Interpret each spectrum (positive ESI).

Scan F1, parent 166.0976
83.0604 1
120.0808 32
121.0841 6
124.0869 100 C6H10N3+ (C2H2O lost)
125.0711 9 C6H9N2O+ (C2H3N lost)
125.0822 5
125.0901 8
149.0719 1
166.0975 21 C8H12N3O+ (precursor)
Call: C8H12N3O+; most likely C8H11N3O as [M+H]+. No structure assigned. (p = 0.85). It comes off at 33 s.

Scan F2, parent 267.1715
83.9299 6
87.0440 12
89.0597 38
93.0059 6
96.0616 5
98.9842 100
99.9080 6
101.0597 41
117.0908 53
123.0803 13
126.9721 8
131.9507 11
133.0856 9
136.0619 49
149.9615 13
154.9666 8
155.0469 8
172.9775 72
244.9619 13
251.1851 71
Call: Ion formula probably C12H28O4P+. It comes off at 33 s.

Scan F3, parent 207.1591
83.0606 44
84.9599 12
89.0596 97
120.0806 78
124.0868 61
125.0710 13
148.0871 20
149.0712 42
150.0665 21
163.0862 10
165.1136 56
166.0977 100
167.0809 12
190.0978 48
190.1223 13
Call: Fragments with one fitting formula: 165.1136 C8H13N4+, 148.0871 C8H10N3+, 124.0868 C6H10N3+, 120.0806 C8H10N+, 89.0596 C4H9O2+, 83.0606 C4H7N2+. Often a marker: 120.0806 (phenylalanine immonium), 89.0596 (polyethylene glycol unit); isomers are possible. It comes off at 33 s.

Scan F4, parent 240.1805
89.0596 52 C4H9O2+
101.9883 5
107.0707 5 C4H11O3+ (*OCCOCCO)
123.0804 22 C8H11O+
133.0859 41
138.0929 5
151.0966 8 C6H15O4+ (*OCCOCCOCCO)
158.9703 8
165.0917 5
176.9820 8
177.1117 8 C8H17O4+ (C2H9NO lost)
195.1225 100 C8H19O5+ (C2H7N lost)
196.1265 21
Call: Likely 3,6,9,12-Tetraoxatetradecan-1-ol, CCOCCOCCOCCOCCO (C10H22O5, [M+NH4]+). Class: Organooxygen compounds. (p = 0.72). It comes off at 35 s.
Ranked candidates for C10H22O5 [M+NH4]+: 3,6,9,12-Tetraoxatetradecan-1-ol, CCOCCOCCOCCOCCO 0.72; not listed 0.28

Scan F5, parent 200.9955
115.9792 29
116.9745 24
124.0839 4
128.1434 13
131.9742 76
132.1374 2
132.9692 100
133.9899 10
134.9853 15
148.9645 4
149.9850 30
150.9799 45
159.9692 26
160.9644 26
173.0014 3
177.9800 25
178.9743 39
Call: Likely inorganic or metal-containing ion. (p = 0.80). It comes off at 36 s.

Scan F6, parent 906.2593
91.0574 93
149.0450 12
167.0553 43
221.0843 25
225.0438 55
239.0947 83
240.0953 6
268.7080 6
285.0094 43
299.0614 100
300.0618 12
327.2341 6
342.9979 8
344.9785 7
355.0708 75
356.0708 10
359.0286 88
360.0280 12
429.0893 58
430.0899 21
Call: Likely siloxane background ion. (p = 0.95). It comes off at 38 s.

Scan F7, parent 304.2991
91.0541 46 C7H7+
92.0580 5
95.9475 4
166.1757 5
212.2374 37 C14H30N+ (C7H8 lost)
220.1210 5
223.2552 6
238.0130 5
304.2988 100 C21H38N+ (precursor)
Call: Ion formula C21H38N+; adduct and structure open. Class: Benzene and substituted derivatives. This scan alone may not settle the call. (p = 0.97). It comes off at 236 s.

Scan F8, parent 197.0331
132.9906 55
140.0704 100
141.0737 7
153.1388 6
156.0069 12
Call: Not annotated. It comes off at 249 s.

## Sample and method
Mass spectrometer: Q Exactive
Run type: blank
Method: HILIC positive DDA Q Exactive
Study: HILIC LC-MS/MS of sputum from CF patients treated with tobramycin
